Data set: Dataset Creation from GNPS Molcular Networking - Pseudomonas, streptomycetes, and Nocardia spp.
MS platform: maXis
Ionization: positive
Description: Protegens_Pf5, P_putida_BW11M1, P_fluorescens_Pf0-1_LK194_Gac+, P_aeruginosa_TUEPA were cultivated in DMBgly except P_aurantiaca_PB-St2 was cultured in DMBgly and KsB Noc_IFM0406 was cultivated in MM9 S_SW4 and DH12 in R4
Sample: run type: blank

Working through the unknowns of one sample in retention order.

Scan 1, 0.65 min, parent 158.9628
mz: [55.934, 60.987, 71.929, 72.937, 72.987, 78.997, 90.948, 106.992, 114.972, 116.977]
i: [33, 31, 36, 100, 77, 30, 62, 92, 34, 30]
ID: Reads as inorganic or metal-containing ion. (p = 0.80)

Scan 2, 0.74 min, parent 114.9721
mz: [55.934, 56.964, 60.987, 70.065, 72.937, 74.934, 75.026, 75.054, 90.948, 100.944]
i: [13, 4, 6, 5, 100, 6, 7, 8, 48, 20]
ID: Reads as inorganic or metal-containing ion. (p = 0.80)

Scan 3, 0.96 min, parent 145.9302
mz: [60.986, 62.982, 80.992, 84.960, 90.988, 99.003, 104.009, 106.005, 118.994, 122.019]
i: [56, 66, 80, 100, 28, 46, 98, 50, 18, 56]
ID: No formula scored well. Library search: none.

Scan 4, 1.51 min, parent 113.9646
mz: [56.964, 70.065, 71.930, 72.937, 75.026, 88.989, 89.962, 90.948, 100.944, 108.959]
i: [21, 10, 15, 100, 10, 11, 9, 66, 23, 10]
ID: No formula scored well. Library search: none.

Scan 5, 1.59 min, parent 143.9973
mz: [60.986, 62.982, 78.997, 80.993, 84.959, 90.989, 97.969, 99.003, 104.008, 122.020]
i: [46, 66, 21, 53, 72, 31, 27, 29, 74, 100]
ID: No formula scored well. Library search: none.

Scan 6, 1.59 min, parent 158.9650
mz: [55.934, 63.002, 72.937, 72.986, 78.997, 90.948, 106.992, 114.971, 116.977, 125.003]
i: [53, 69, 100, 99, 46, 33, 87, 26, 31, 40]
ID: Reads as inorganic or metal-containing ion. (p = 0.80)

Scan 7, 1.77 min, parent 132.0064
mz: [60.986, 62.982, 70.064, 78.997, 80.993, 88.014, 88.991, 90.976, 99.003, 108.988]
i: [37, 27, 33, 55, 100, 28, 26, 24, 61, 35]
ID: No formula scored well. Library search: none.

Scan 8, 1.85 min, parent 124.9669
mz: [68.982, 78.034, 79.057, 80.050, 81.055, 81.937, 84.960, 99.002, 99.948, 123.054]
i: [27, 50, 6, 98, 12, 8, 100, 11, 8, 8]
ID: No formula scored well. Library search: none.

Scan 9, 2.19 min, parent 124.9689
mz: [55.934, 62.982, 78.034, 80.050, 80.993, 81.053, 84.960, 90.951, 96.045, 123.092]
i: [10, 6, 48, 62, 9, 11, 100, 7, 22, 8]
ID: No formula scored well. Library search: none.

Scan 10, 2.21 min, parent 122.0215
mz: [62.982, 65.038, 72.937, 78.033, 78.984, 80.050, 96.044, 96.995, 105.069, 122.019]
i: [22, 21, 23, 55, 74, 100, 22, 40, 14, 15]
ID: Fragments with one fitting formula: 78.033 C5H4N+. No formula scored well. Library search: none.

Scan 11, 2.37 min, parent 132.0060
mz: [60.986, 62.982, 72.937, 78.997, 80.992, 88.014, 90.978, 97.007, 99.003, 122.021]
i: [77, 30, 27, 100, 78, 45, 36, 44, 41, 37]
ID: No formula scored well. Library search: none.

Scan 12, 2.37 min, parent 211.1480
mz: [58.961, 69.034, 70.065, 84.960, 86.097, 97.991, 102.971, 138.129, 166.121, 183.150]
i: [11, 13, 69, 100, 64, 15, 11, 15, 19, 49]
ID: No formula scored well. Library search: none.

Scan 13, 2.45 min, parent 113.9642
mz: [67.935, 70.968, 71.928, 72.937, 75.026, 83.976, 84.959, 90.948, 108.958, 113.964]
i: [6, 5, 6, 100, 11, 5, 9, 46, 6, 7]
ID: Reads as inorganic or metal-containing ion. (p = 0.80)

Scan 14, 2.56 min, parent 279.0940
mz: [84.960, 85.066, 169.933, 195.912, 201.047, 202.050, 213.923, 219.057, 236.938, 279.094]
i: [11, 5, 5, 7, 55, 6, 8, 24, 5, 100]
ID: [M+H]+ of C18H15OP; best candidate, uncertain: Triphenylphosphine oxide, O=P(c1ccccc1)(c1ccccc1)c1ccccc1.

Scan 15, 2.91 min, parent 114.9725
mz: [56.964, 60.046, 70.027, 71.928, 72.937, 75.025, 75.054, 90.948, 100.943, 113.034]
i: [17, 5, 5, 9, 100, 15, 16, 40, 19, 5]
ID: Reads as inorganic or metal-containing ion. (p = 0.80)

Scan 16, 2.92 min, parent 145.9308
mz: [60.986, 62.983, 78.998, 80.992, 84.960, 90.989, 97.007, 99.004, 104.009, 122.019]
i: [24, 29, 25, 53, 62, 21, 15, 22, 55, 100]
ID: No formula scored well. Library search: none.

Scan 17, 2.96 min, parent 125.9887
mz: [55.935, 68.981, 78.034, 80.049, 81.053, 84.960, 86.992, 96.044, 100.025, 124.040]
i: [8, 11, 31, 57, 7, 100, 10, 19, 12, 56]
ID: No formula scored well. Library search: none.

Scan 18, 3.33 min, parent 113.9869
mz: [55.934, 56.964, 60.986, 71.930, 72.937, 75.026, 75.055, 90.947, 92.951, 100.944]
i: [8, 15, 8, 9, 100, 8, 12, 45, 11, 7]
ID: Reads as inorganic or metal-containing ion. (p = 0.80)

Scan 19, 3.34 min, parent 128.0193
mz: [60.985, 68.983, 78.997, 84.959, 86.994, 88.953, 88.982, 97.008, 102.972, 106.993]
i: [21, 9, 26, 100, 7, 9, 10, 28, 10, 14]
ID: No formula scored well. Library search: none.

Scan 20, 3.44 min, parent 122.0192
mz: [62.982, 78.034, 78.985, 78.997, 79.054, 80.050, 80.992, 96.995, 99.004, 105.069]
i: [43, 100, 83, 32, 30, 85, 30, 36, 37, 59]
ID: No formula scored well. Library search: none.

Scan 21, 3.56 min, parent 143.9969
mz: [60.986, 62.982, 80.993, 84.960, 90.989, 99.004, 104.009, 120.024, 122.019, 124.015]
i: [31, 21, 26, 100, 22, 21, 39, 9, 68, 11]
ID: No formula scored well. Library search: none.

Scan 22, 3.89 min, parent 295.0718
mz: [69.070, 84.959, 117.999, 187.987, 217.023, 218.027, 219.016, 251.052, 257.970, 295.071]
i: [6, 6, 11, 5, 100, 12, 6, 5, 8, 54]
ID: [M+H]+ of C18H15PS, probably Triphenylphosphine sulfide, S=P(c1ccccc1)(c1ccccc1)c1ccccc1. (p = 0.81).
Assigned peaks: 217.023 C12H10PS+ (C6H6 lost); 295.071 C18H16PS+ precursor

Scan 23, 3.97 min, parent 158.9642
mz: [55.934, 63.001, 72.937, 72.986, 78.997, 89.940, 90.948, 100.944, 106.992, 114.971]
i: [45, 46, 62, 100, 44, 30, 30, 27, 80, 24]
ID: Reads as inorganic or metal-containing ion. (p = 0.80)

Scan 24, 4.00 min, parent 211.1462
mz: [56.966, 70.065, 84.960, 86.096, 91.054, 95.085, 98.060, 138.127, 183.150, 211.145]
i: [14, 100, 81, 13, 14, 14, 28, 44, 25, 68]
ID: Fragments with one fitting formula: 95.085 C7H11+, 91.054 C7H7+, 70.065 C4H8N+. No formula scored well. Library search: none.

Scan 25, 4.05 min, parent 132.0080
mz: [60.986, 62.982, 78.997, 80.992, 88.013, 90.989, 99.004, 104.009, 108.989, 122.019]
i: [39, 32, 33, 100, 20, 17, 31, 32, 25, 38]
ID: No formula scored well. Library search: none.

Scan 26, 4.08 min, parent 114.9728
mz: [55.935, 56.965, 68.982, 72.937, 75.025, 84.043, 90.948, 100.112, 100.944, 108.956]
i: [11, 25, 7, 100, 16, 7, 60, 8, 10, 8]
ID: Reads as inorganic or metal-containing ion. (p = 0.80)

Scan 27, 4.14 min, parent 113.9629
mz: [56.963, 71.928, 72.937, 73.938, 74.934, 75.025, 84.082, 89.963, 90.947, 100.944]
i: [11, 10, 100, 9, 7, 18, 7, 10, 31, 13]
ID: Reads as inorganic or metal-containing ion. (p = 0.80)

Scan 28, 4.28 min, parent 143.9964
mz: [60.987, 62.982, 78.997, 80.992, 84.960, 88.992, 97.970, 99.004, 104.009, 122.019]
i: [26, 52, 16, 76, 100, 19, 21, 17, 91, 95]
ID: No formula scored well. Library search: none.

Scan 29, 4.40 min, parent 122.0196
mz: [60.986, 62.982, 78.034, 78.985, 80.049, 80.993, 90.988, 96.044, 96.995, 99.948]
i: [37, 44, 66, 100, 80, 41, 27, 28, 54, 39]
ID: No formula scored well. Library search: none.

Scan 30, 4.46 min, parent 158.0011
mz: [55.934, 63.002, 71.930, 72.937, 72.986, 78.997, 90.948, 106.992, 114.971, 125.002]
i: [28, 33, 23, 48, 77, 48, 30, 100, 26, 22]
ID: Reads as inorganic or metal-containing ion. (p = 0.80)

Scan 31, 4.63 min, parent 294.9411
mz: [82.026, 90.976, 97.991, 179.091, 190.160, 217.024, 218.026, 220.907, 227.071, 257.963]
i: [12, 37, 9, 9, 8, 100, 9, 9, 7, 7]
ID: No formula scored well. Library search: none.

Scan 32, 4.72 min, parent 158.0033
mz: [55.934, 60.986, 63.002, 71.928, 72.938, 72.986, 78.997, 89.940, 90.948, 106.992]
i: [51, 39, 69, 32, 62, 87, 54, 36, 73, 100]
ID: Reads as inorganic or metal-containing ion. (p = 0.80)

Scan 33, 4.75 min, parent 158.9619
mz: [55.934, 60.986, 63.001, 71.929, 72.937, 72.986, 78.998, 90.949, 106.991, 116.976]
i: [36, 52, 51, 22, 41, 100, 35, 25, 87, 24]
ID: Reads as inorganic or metal-containing ion. (p = 0.80)

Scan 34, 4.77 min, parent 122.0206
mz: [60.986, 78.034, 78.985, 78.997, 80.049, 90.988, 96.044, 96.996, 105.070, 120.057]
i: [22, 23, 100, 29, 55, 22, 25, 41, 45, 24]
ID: No formula scored well. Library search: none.
